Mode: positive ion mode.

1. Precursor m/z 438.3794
strong (>30%): 89.0605 102.1284 133.0862 239.1492 [C10H23O6+] 421.3539 [C23H49O6+ loss of NH3]
medium (5-30%): 57.0708 [C4H9+] 59.0613 71.0863 [C5H11+] 85.1017 [C6H13+] 88.1127 91.9277 91.9337 422.3565
weak (<5%): 60.0816 177.1120
Interpretation: Ion formula probably C23H52NO6+. Likely class: Organooxygen compounds. Eluted at 4.1 min.

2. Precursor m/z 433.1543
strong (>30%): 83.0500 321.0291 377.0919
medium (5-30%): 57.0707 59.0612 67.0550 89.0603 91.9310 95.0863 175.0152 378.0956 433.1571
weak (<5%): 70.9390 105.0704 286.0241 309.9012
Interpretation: Losses from the precursor: C4H8 to 377.0919. Small ions: 95.0863 C7H11+, 89.0603 C4H9O2+, 67.0550 C5H7+, 59.0612 C2H7N2+, 57.0707 C4H9+. Candidate ion formulas, none certain: C20H25N4O5S+ (score 0.19, explains 78%). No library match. Eluted at 4.1 min.

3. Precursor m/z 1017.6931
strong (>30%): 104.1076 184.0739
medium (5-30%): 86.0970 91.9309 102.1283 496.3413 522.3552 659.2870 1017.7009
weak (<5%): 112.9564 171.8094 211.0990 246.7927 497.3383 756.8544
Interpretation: Small ions: 104.1076 C5H14NO+, 102.1283 C6H16N+, 86.0970 C5H12N+. No formula scored well. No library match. Eluted at 4.2 min.

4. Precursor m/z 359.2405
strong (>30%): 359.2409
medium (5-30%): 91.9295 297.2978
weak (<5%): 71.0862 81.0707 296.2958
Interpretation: Ion formula C17H36NaO6+; adduct and structure open. This ion alone may not settle the call. Eluted at 4.2 min.

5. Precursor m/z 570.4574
strong (>30%): 89.0605 [C4H9O2+] 133.0864 [C6H13O3+] 371.2281 [C16H35O9+]
medium (5-30%): 59.0613 71.0863 [C5H11+] 87.0446 [C4H7O2+] 88.1128 104.1074 177.1128 [C8H17O4+] 315.1282 316.1322 553.2708 553.4318 [C29H61O9+ loss of NH3] 570.4579 [C29H64NO9+ precursor]
weak (<5%): 91.9295 184.0735
Interpretation: Likely formula C29H60O9 ([M+NH4]+, ion C29H64NO9+). This scan alone may not settle the call. Eluted at 4.2 min.
Ranked candidates for C29H60O9 [M+NH4]+: CCCCCCCCCCCC(C)OCCOCCOCCOCCOCCOCCOCCOCCO: 0.23 | CCCCCCCCCCCCCOCCOCCOCCOCCOCCOCCOCCOCCO: 0.13 | CCCCCCCCCCC(CC)OCCOCCOCCOCCOCCOCCOCCOCCO (in silico): 0.03 | CCCCCCC(CCCCCC)OCCOCCOCCOCCOCCOCCOCCOCCO (in silico): 0.03 | none of these: 0.58

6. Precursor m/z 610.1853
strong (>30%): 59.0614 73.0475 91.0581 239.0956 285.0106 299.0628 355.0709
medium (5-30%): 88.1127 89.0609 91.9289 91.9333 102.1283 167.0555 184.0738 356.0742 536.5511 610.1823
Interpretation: Likely siloxane background ion. Eluted at 4.2 min.

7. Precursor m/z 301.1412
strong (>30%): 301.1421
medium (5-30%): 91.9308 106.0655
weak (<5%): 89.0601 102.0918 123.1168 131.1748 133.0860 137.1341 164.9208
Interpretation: Small ions: 137.1341 C10H17+, 106.0655 C7H8N+, 89.0601 C4H9O2+. No formula scored well. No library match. Eluted at 4.2 min.

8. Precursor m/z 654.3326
strong (>30%): 337.0243 525.1808 [C25H35O8P2+] 581.2438 [C29H43O8P2+ loss of C4H11N] 637.3066 [C33H51O8P2+ loss of NH3]
medium (5-30%): 57.0708 [C4H9+] 83.0499 [C5H7O+] 147.1173 [C11H15+] 239.0477 [C11H12O4P+] 393.0871 [C15H23O8P2+] 469.1198 [C21H27O8P2+] 526.1810 [C24H34NO8P2+] 582.2472 638.3105
weak (<5%): 163.0158 [C5H8O4P+] 175.0165 227.0461
Interpretation: Likely formula C33H50O8P2 ([M+NH4]+, ion C33H54NO8P2+). Eluted at 4.2 min.
Ranked candidates for C33H50O8P2 [M+NH4]+: CC(C)(C)c1ccc(OP2(=O)OCC3(CO2)COP(=O)(Oc2ccc(C(C)(C)C)cc2C(C)(C)C)OC3)c(C(C)(C)C)c1: 0.51 | none of these: 0.49

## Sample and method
Instrument: Q-Exactive
Preparation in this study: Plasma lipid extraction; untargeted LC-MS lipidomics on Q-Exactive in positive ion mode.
Run type: pooled QC
Data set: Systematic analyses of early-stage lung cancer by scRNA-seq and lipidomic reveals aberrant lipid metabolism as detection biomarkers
